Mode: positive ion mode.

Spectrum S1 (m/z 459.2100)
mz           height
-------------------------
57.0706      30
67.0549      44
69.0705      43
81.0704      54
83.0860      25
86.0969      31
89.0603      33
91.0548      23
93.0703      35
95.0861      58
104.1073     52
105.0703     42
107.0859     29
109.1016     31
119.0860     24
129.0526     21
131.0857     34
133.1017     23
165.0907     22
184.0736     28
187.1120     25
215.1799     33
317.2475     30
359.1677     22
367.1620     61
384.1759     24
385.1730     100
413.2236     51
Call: Low-mass fragments fit 104.1073 C5H14NO+, 95.0861 C7H11+, 81.0704 C6H9+. Commonly read as 104.1073 (choline), though other structures fit. Observed at 29.2 min.

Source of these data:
Source: Bathymodiolus azoricus
Instrument: Q Exactive
Preparation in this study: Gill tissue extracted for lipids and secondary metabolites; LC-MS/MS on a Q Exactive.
Material: gill tissue
Title: Bathymodiolus comp
MassIVE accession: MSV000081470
